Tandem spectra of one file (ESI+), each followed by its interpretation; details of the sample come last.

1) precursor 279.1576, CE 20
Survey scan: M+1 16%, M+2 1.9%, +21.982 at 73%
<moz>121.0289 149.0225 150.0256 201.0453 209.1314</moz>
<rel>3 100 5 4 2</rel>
<assignment>"" "C8H5O3+" "" "" ""</assignment>
[M+H]+ of C16H22O4; probably Dibutyl phthalate, CCCCOC(=O)c1ccccc1C(=O)OCCCC or a near isomer. (p = 0.80). Retention time: 8.2 min.
Structure candidates for C16H22O4 [M+H]+, most likely first: Dibutyl phthalate, CCCCOC(=O)c1ccccc1C(=O)OCCCC 80% | Diisobutyl phthalate, CC(C)COC(=O)c1ccccc1C(=O)OCC(C)C 6% | other 14%

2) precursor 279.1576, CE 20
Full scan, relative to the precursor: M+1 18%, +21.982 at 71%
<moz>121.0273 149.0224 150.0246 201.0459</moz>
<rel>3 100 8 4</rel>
<assignment>"" "C8H5O3+" "" ""</assignment>
[M+H]+ of C16H22O4; probably Dibutyl phthalate, CCCCOC(=O)c1ccccc1C(=O)OCCCC or a near isomer. (p = 0.80). Retention time: 8.4 min.
Structure candidates for C16H22O4 [M+H]+, most likely first: Dibutyl phthalate, CCCCOC(=O)c1ccccc1C(=O)OCCCC 80% | Diisobutyl phthalate, CC(C)COC(=O)c1ccccc1C(=O)OCC(C)C 6% | other 14%

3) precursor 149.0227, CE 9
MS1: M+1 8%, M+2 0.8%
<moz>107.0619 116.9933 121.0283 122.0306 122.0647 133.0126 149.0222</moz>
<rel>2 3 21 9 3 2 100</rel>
<assignment>"" "" "C7H5O2+ loss of CO" "" "" "" "C8H5O3+ (precursor)"</assignment>
Tentative composition C8H5O3+. Possibly formed in the source. (p = 0.85). Retention time: 8.4 min.

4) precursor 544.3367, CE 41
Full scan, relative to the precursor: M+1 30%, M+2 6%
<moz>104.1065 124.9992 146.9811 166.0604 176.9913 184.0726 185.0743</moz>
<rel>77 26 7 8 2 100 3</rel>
<assignment>"C5H14NO+" "C2H6O4P+" "" "" "" "C5H15NO4P+" ""</assignment>
Probably LPC 20:4, C28H50NO7P, as [M+H]+. (p = 0.89). Retention time: 8.5 min.

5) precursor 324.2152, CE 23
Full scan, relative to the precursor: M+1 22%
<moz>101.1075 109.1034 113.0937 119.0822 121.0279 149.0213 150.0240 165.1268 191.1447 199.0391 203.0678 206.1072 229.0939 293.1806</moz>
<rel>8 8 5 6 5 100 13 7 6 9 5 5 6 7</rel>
Tentative composition C18H30NO4+. Some main peaks are unassigned, so the spectrum may be mixed. Retention time: 8.4 min.

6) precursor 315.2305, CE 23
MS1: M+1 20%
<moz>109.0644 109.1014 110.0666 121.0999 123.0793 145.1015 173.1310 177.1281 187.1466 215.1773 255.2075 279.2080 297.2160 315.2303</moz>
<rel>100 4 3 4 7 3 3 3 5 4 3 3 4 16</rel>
<assignment>"C7H9O+" "" "" "" "C8H11O+" "" "" "" "C14H19+" "C16H23+" "" "" "" "C21H31O2+ (precursor)"</assignment>
[M+H]+ of C21H30O2; probably progesterone, CC(=O)C1CCC2C3CCC4=CC(=O)CCC4(C)C3CCC12C or a near isomer. (p = 0.84). Retention time: 8.2 min.
Structure candidates for C21H30O2 [M+H]+, most likely first: progesterone, CC(=O)C1CCC2C3CCC4=CC(=O)CCC4(C)C3CCC12C 29% | C=C1CCC(O)CC1=CC=C1CCCC2(C)C(C(C)=O)CCC12 8% | CC(=O)C1CCC2C1CCC1(C)C2CCC2=CC(=O)CCC21C 7% | CC(C)C12CCC3C(CCC4=CC(=O)CCC43C)C1CCC2=O 4% | other 52%

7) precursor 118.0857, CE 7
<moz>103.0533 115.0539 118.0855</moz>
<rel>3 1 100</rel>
Tentative composition C5H12NO2+. Retention time: 8.5 min.

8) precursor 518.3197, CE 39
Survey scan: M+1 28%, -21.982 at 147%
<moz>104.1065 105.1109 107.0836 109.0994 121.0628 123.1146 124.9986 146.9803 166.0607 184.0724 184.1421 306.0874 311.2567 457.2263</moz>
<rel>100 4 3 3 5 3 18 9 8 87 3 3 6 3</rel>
<assignment>"C5H14NO+" "" "" "" "" "" "C2H6O4P+" "" "" "C5H15NO4P+" "" "" "C19H35O3+" ""</assignment>
C26H49NO7P+; most likely C26H48NO7P as [M+H]+. No structure assigned. Class: Glycerophospholipids. (p = 0.86). Retention time: 8.4 min.

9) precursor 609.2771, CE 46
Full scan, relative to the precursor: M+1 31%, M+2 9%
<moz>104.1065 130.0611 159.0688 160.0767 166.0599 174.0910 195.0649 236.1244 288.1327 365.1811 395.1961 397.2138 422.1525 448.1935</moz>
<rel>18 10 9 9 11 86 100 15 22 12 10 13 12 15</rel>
<assignment>"C5H14NO+" "" "" "" "" "C11H12NO+" "C10H11O4+ (*C(=O)c1cc(OC)c(OC)c(OC)c1)" "" "C17H20O4+•" "C19H27NO6+•" "C23H27N2O4+" "" "" "C23H30NO8+"</assignment>
[M+H]+ of C33H40N2O9, probably Reserpine, COC(=O)C1C2CC3c4[nH]c5cc(OC)ccc5c4CCN3CC2CC(OC(=O)c2cc(OC)c(OC)c(OC)c2)C1OC. (p = 0.72). Retention time: 8.6 min.
Structure candidates for C33H40N2O9 [M+H]+, most likely first: Reserpine, COC(=O)C1C2CC3c4[nH]c5cc(OC)ccc5c4CCN3CC2CC(OC(=O)c2cc(OC)c(OC)c(OC)c2)C1OC 72% | Methoserpidine, COC(=O)C1C2CC3c4[nH]c5ccc(OC)cc5c4CCN3CC2CC(OC(=O)c2cc(OC)c(OC)c(OC)c2)C1OC 22% | other 6%

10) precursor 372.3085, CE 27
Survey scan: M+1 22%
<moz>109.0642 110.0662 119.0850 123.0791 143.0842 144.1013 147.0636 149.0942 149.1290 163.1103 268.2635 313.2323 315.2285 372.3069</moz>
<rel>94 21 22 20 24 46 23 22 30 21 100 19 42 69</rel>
Tentative composition C21H42NO4+. Retention time: 8.2 min.

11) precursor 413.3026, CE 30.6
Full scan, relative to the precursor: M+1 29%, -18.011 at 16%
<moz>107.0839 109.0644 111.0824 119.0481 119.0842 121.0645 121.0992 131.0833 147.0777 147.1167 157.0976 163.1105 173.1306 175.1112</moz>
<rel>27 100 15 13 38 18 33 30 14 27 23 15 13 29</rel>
<assignment>"" "C7H9O+" "" "C8H7O+" "C9H11+" "C8H9O+" "" "" "" "C11H15+" "" "C11H15O+" "C13H17+" "C12H15O+"</assignment>
C27H41O3+; most likely C27H40O3 as [M+H]+. No structure assigned. This scan alone may not settle the call. (p = 0.84). Retention time: 8.3 min.
Structure candidates for C27H40O3 [M+H]+, most likely first: spirost-4-en-3-one, CC1CCC2(OC1)OC1CC3C4CCC5=CC(=O)CCC5(C)C4CCC3(C)C1C2C 25% | CC(CCCC(C)C1C=CC2C3CCC4=CC(=O)CCC4(C)C3CCC12C)C(=O)O 3% | CC1CCC(C(C)C2CCC3C4CCC5=CC(=O)CCC5(C)C4CCC23C)OC1=O 3% | other 69%

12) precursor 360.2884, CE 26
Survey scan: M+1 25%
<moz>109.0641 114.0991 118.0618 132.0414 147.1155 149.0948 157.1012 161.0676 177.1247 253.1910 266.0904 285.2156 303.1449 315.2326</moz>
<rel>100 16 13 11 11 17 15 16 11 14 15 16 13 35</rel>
Tentative composition C23H38NO2+. Retention time: 8.2 min.

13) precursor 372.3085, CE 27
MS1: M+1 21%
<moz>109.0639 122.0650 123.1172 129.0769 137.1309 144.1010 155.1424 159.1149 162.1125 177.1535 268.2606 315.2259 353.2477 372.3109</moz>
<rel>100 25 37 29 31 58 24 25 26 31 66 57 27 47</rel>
Tentative composition C21H42NO4+. This scan alone may not settle the call. Retention time: 8.4 min.

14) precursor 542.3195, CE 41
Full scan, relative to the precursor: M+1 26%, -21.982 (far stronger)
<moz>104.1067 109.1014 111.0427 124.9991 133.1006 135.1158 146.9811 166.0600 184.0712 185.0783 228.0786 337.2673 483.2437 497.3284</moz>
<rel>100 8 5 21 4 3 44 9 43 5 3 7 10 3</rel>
<assignment>"C5H14NO+" "C8H13+" "C6H7O2+" "" "C10H13+" "" "C2H5NaO4P+" "" "" "" "" "" "C23H41NaO7P+ loss of C3H9N" ""</assignment>
Probably LPC 18:2, C26H50NO7P, as [M+Na]+. (p = 0.80). Retention time: 8.6 min.

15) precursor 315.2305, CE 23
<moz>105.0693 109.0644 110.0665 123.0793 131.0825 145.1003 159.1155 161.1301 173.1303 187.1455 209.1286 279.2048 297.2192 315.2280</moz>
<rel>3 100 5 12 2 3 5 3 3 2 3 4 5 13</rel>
<assignment>"" "C7H9O+" "" "C8H11O+" "" "" "C12H15+" "" "" "" "" "" "C21H29O+ loss of H2O" "C21H31O2+ (precursor)"</assignment>
[M+H]+ of C21H30O2; best candidate, uncertain: progesterone, CC(=O)C1CCC2C3CCC4=CC(=O)CCC4(C)C3CCC12C. (p = 0.59). Retention time: 8.6 min.
Structure candidates for C21H30O2 [M+H]+, most likely first: progesterone, CC(=O)C1CCC2C3CCC4=CC(=O)CCC4(C)C3CCC12C 59% | C=C1CCC(O)CC1=CC=C1CCCC2(C)C(C(C)=O)CCC12 8% | CC(=O)C1CCC2C1CCC1(C)C2CCC2=CC(=O)CCC21C 7% | CC(C)C12CCC3C(CCC4=CC(=O)CCC43C)C1CCC2=O 4% | other 22%

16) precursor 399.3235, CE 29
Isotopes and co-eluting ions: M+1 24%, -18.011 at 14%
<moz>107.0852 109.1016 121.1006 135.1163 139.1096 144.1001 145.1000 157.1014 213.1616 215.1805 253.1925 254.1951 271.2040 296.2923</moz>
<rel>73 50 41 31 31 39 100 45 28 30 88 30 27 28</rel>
<assignment>"C8H11+" "" "C9H13+" "C10H15+" "" "" "C11H13+" "" "C16H21+" "" "C19H25+" "" "C19H27O+" ""</assignment>
Tentative composition C27H43O2+. (p = 0.83). Retention time: 8.5 min.
Structure candidates, most likely first: CC1=C(CCC(C)C)OC2CC3C4CC=C5CC(O)CCC5(C)C4CCC3(C)C12 as [M+H]+ 22% | CC(C)CCC(=O)C(C)C1C(=O)CC2C3CC=C4CCCCC4(C)C3CCC21C as [M+H]+ 4% | hydroxy-22-oxocholesterol, CC(C)CCC(=O)C(C)C1C(O)CC2C3CC=C4CC(O)CCC4(C)C3CCC21C as [M+H-H2O]+ 4% | CC(CO)CCC(O)C(C)C1C(O)CC2C3CC=C4CC(O)CCC4(C)C3CCC21C as [M+H-2H2O]+ 4% | other 66%

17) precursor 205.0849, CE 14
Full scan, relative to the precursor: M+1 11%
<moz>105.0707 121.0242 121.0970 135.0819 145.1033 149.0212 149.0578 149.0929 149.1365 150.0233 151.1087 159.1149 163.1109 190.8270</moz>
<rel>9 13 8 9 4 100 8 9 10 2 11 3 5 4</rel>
Ion formula C12H13O3+; adduct and structure open. This scan alone may not settle the call. Some main peaks are unassigned, so the spectrum may be mixed. Retention time: 8.3 min.

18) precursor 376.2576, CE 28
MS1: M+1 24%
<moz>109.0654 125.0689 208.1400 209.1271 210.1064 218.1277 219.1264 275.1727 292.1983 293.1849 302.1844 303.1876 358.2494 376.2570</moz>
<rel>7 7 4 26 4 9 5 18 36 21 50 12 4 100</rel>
<assignment>"" "" "" "C11H17N2O2+" "" "C12H16N3O+" "" "C16H23N2O2+" "" "C16H25N2O3+ loss of C5H9N" "C17H24N3O2+ loss of C4H10O" "" "" "C21H34N3O3+ (precursor)"</assignment>
[M+H]+ of C21H33N3O3; best candidate, uncertain: CC(C)(C)C(=O)Nc1cc(NC(=O)C(C)(C)C)cc(NC(=O)C(C)(C)C)c1. This scan alone may not settle the call. (p = 0.62). Retention time: 8.4 min.
Structure candidates for C21H33N3O3 [M+H]+, most likely first: CC(C)(C)C(=O)Nc1cc(NC(=O)C(C)(C)C)cc(NC(=O)C(C)(C)C)c1 62% | N-[3,5-bis(2-methylbutanoylamino)phenyl]-2-methylbutanamide, CCC(C)C(=O)Nc1cc(NC(=O)C(C)CC)cc(NC(=O)C(C)CC)c1 4% | other 34%

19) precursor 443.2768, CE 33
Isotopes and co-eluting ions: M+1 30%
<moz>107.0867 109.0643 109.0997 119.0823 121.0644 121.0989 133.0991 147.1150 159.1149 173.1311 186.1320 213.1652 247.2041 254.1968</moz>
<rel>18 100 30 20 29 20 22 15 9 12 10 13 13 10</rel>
<assignment>"" "C7H9O+" "C8H13+" "" "C8H9O+" "" "" "C11H15+" "" "C13H17+" "" "" "C17H27O+" ""</assignment>
Tentative composition C27H39O5+. This scan alone may not settle the call. (p = 0.80). Retention time: 8.6 min.

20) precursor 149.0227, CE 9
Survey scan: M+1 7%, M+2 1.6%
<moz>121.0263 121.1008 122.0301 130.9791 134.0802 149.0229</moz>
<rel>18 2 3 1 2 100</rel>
Ion formula C8H5O3+; adduct and structure open. This scan alone may not settle the call. Retention time: 8.6 min.

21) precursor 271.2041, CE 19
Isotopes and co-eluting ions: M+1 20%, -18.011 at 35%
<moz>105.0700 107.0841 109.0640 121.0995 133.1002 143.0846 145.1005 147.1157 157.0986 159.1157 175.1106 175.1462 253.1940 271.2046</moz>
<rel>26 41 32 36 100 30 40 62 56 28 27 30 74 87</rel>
<assignment>"C8H9+" "C8H11+" "C7H9O+" "C9H13+" "C10H13+" "C11H11+" "C11H13+" "C11H15+" "" "C12H15+" "C12H15O+ loss of C7H12" "C13H19+ loss of C6H8O" "C19H25+ loss of H2O" "C19H27O+ (precursor)"</assignment>
Tentative composition C19H27O+. (p = 0.51). Retention time: 8.3 min.

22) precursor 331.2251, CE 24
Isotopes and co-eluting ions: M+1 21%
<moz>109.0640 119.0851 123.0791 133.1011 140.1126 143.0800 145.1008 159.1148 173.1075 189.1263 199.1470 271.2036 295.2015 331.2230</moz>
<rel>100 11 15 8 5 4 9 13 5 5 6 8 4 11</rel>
<assignment>"C7H9O+" "C9H11+" "C8H11O+" "C10H13+" "" "" "C11H13+" "" "" "C13H17O+" "C15H19+" "C19H27O+ loss of C2H4O2" "" "C21H31O3+ (precursor)"</assignment>
[M+H]+ of C21H30O3; best candidate, uncertain: hydroxyprogesterone, CC(=O)C1(O)CCC2C3CCC4=CC(=O)CCC4(C)C3CCC21C. Class: Steroids and steroid derivatives. (p = 0.54). Retention time: 8.5 min.
Structure candidates for C21H30O3 [M+H]+, most likely first: hydroxyprogesterone, CC(=O)C1(O)CCC2C3CCC4=CC(=O)CCC4(C)C3CCC21C 54% | 16alpha-hydroxyprogesterone, CC(=O)C1C(O)CC2C3CCC4=CC(=O)CCC4(C)C3CCC21C 11% | CC(=O)C1CCC2(O)C3CCC4=CC(=O)CCC4(C)C3CCC12C 5% | CC(=O)C1(O)CC(C)C2C3CCC4=CC(=O)CCC4C3CCC21C 5% | 15beta-Hydroxyprogesterone, CC(=O)C1CC(O)C2C3CCC4=CC(=O)CCC4(C)C3CCC12C 3% | other 22%

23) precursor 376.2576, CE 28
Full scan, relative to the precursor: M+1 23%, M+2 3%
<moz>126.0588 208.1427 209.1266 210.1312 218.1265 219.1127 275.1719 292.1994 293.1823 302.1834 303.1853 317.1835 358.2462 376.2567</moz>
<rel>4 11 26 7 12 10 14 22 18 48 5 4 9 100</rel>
<assignment>"" "C11H18N3O+" "C11H17N2O2+" "" "C12H16N3O+" "" "" "C16H26N3O2+ loss of C5H8O" "" "C17H24N3O2+ loss of C4H10O" "" "C18H25N2O3+ loss of C3H9N" "C21H32N3O2+ loss of H2O" "C21H34N3O3+ (precursor)"</assignment>
[M+H]+ of C21H33N3O3; best candidate, uncertain: CC(C)(C)C(=O)Nc1cc(NC(=O)C(C)(C)C)cc(NC(=O)C(C)(C)C)c1. Class: Benzene and substituted derivatives. (p = 0.51). Retention time: 8.7 min.
Structure candidates for C21H33N3O3 [M+H]+, most likely first: CC(C)(C)C(=O)Nc1cc(NC(=O)C(C)(C)C)cc(NC(=O)C(C)(C)C)c1 51% | other 49%

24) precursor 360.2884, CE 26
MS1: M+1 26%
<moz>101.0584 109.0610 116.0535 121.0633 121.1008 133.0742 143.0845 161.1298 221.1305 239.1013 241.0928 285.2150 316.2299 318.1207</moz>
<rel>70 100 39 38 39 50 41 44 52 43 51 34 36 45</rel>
Tentative composition C23H38NO2+. This scan alone may not settle the call. Some main peaks are unassigned, so the spectrum may be mixed. Retention time: 8.6 min.

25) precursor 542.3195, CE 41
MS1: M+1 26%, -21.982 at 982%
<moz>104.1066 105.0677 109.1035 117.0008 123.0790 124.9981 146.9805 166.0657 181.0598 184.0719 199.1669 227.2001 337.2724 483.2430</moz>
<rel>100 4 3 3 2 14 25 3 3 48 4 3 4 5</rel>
<assignment>"C5H14NO+" "" "" "" "" "" "C2H5NaO4P+" "" "" "" "" "" "C21H37O3+" "C23H41NaO7P+ loss of C3H9N"</assignment>
Probably LPC 18:2, C26H50NO7P, as [M+Na]+. (p = 0.80). Retention time: 8.5 min.

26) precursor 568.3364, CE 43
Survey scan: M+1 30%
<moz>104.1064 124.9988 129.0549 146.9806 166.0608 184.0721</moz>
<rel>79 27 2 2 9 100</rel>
<assignment>"C5H14NO+" "C2H6O4P+" "" "" "C5H13NO3P+" "C5H15NO4P+"</assignment>
C30H51NO7P+; most likely C30H50NO7P as [M+H]+. No structure assigned. Class: Glycerophospholipids. (p = 0.84). Retention time: 8.7 min.

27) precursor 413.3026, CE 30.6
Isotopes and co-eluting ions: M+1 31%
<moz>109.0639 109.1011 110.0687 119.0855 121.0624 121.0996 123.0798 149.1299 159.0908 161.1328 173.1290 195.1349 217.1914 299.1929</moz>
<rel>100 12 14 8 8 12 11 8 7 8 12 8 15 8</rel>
<assignment>"C7H9O+" "C8H13+" "" "C9H11+" "" "C9H13+" "C8H11O+" "" "" "" "" "" "" ""</assignment>
C27H41O3+; most likely C27H40O3 as [M+H]+. No structure assigned. Class: Steroids and steroid derivatives. This scan alone may not settle the call. (p = 0.85). Retention time: 8.6 min.

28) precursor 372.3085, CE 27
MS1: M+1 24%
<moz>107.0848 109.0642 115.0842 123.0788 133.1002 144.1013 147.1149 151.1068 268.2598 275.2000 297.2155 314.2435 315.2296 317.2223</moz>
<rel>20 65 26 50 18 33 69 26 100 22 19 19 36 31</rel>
Tentative composition C21H42NO4+. This scan alone may not settle the call. Retention time: 8.6 min.

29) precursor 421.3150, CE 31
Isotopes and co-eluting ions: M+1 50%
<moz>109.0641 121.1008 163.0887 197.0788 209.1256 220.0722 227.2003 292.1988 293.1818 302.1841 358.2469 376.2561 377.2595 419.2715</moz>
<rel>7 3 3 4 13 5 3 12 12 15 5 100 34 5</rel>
Mass differences fit C2H7N to 376.2561. By mass alone: 109.0641 C7H9O+. No confident formula. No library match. Retention time: 8.5 min.

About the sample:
Species: Homo sapiens
Acquired on: Agilent 6550 QTOF
Material: follicular fluid
Method: RPLC positive mode
Clinical group: unexplained infertility
This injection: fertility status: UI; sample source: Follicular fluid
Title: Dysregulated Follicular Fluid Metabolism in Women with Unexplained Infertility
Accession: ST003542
